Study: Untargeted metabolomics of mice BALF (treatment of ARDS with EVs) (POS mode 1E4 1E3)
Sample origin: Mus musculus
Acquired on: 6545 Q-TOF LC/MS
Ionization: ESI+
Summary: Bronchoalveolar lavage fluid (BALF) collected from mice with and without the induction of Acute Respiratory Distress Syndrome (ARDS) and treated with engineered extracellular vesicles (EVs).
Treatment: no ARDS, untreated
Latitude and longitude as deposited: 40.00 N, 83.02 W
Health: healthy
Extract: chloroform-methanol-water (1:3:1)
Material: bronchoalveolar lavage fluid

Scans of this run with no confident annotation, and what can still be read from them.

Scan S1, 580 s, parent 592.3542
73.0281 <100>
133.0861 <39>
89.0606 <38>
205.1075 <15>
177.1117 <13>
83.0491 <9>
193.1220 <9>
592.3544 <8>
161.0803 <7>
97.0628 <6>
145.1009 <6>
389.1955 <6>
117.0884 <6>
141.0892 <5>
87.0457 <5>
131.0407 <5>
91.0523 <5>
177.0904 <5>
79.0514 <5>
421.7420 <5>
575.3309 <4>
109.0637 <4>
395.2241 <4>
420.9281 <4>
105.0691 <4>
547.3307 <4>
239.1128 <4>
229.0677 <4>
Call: Tentative composition C25H54NO14+. This ion alone may not settle the call.
Peak assignments: 73.0281 = C3H5O2+; 83.0491 = C5H7O+; 89.0606 = C4H9O2+; 105.0691 = C8H9+; 133.0861 = C6H13O3+; 145.1009 = C11H13+; 161.0803 = C7H13O4+; 177.0904 = C11H13O2+; 177.1117 = C8H17O4+; 193.1220 = C12H17O2+; 205.1075 = C9H17O5+; 547.3307 = C24H51O13+ (CH3NO lost); 575.3309 = C25H51O14+ (NH3 lost); 592.3544 = C25H54NO14+ precursor

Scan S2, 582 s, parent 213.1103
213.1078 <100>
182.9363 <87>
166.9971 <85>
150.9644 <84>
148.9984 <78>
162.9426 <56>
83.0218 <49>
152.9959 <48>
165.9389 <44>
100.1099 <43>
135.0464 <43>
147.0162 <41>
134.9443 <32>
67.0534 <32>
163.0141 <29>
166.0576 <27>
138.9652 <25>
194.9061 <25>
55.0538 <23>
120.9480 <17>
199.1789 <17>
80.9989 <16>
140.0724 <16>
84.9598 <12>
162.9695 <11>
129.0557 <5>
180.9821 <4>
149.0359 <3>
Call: Unassigned.

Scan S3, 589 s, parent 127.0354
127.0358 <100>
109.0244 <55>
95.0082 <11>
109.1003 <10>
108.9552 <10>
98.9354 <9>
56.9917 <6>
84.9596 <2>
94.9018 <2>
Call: Precursor loses H2O to 109.0244, CH4O to 95.0082.
